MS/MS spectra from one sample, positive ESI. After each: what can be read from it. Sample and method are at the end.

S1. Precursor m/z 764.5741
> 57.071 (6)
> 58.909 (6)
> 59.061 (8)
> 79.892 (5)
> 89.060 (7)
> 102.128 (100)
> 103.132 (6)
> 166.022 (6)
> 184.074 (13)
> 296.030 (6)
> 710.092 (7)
Low-mass fragments fit 102.128 C6H16N+, 89.060 C4H9O2+. RT 11.2 min. CE 30.

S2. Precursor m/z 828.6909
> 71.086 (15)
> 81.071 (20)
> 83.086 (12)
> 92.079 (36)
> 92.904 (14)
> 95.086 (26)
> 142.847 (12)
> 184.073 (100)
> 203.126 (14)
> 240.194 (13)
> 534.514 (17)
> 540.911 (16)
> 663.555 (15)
Low-mass fragments fit 95.086 C7H11+, 81.071 C6H9+, 71.086 C5H11+. RT 11.3 min. CE 30.

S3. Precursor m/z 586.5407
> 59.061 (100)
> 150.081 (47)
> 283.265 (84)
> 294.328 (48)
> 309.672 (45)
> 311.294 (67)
Ion C35H72NO5+, likely [M+NH4]+ of C35H68O5; structure open. RT 11.3 min. CE 30.

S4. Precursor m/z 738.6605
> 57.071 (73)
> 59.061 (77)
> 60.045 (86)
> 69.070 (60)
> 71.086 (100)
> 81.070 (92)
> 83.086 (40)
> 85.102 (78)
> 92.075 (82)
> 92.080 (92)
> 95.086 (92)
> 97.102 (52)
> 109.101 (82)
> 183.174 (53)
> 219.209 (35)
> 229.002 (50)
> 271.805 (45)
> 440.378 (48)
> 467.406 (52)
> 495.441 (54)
Tentative composition C45H88NO6+. Confidence 0.65. RT 11.4 min. CE 30.

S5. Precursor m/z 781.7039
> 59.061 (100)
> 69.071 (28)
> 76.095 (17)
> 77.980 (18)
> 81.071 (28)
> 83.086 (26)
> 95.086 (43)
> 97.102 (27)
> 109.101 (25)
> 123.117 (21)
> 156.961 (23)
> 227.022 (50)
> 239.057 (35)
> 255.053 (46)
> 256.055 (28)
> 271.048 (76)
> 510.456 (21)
Low-mass fragments fit 97.102 C7H13+, 95.086 C7H11+, 69.071 C5H9+. RT 11.5 min. CE 30.

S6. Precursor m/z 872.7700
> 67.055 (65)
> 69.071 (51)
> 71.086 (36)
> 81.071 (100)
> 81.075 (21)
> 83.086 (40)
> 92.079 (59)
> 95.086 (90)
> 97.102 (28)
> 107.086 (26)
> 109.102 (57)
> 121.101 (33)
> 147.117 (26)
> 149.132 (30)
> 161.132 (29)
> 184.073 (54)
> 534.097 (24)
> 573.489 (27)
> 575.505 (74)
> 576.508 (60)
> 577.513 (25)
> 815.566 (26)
Low-mass fragments fit 109.102 C8H13+, 95.086 C7H11+, 71.086 C5H11+. RT 11.7 min. CE 30.

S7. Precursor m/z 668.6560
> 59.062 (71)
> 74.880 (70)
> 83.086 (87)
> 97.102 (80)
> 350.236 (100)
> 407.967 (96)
Tentative composition C42H86NO4+. This scan alone may not settle the call. RT 11.7 min. CE 30.

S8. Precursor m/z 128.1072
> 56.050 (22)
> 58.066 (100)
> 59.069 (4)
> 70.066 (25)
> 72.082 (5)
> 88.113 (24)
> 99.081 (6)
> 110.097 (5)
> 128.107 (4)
Ion C7H14NO+, likely [M+H]+ of C7H13NO; structure open. Confidence 0.86. The spectrum may be mixed. RT 11.9 min. CE 30.

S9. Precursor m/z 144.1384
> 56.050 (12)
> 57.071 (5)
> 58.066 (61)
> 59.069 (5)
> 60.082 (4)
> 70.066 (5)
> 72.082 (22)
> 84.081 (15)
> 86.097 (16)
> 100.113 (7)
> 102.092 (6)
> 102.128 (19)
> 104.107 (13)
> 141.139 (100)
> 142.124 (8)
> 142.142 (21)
Ion C8H18NO+, likely [M+H]+ of C8H17NO; structure open. Confidence 0.83. RT 12.0 min. CE 30.

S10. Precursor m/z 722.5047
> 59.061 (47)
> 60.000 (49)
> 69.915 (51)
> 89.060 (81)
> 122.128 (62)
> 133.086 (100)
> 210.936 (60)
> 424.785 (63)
Tentative composition C37H72NO12+. Some main peaks are unassigned, so the spectrum may be mixed. RT 12.1 min. CE 30.

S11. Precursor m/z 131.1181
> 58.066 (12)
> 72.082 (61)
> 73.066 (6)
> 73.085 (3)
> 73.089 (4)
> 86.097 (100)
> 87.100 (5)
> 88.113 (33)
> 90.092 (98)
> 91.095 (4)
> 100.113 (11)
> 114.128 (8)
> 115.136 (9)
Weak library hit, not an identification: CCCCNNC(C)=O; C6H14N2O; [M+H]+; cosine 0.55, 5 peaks. Precursor loses HNCO to 88.113, CH3NO to 86.097. Low-mass fragments fit 90.092 C4H12NO+, 86.097 C5H12N+, 72.082 C4H10N+. Possible markers: 86.097 (leucine or isoleucine immonium). The spectrum may be mixed. RT 12.9 min. CE 30.

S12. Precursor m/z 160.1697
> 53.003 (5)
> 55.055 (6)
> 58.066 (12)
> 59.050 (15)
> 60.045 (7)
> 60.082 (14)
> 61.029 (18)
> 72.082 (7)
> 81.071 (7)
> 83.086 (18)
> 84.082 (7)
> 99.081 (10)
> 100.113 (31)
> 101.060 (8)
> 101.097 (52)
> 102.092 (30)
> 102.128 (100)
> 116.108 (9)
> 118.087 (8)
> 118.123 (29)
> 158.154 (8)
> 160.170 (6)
Ion C9H22NO+, likely [M+H]+ of C9H21NO; structure open. Confidence 0.82. The spectrum may be mixed. RT 13.1 min. CE 30.

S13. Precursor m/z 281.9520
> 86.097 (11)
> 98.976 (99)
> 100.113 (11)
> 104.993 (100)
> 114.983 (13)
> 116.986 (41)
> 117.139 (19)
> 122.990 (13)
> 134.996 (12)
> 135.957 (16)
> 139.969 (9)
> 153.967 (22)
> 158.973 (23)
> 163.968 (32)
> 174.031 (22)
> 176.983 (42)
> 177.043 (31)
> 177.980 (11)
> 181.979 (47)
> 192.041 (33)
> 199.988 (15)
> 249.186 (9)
Unknown. RT 13.5 min. CE 30.

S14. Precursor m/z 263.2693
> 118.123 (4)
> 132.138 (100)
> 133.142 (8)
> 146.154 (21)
Ion C14H35N2O2+, likely [2M+H]+ of C7H17NO; structure open. Class: Organonitrogen compounds. This ion alone may not settle the call. Confidence 0.74. RT 13.5 min. CE 30.

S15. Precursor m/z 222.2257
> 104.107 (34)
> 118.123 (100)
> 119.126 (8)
Unknown. RT 13.5 min. CE 30.

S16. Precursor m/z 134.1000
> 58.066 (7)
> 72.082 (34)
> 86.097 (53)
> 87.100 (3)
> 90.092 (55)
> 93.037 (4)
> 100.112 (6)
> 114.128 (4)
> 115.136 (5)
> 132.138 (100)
Precursor loses CH4S to 86.097. Low-mass fragments fit 100.112 C6H14N+, 86.097 C5H12N+, 72.082 C4H10N+. Possible markers: 86.097 (leucine or isoleucine immonium). The spectrum may be mixed. RT 13.8 min. CE 30.

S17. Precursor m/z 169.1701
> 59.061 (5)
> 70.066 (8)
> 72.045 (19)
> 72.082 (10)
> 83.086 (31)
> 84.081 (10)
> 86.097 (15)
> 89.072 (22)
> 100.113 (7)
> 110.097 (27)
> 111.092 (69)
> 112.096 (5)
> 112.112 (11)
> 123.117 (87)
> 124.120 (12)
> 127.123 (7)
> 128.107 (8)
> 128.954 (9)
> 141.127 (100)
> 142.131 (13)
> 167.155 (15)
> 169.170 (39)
Assigned ions: 123.117 C9H15+, 111.092 C6H11N2+, 110.097 C7H12N+, 83.086 C6H11+. Tentative composition C10H21N2+. Confidence 0.56. RT 14.2 min. CE 30.

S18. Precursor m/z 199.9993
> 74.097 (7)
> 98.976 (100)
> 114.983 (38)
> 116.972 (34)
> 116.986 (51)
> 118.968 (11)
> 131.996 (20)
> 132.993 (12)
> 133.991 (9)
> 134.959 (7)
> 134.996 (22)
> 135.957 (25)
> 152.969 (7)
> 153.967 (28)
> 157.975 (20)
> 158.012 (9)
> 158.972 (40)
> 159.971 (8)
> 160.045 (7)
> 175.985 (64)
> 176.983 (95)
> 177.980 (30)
Likely inorganic or metal-containing ion. Confidence 0.80. The spectrum may be mixed. RT 15.0 min. CE 30.

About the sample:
Organism or sample type: Homo sapiens
MS platform: Thermo Q Exactive Orbitrap
Study design: Untargeted lipidomics of three human cell types (THP1, K562 and mobilized peripheral blood CD34+ cells) at baseline, focusing on phospholipids relevant to endosomal antiviral immunity. The design compares cell types, each with three replicates, in both ionisation polarities.
Material: cultured cells
Strain: mobilized peripheral blood CD34+ cells
Sample: chromatography: Reversed phase; ACQUITY UPLC HSS T3 (150 x 2.1mm,1.8um); group: mPB-CD34+
Dataset: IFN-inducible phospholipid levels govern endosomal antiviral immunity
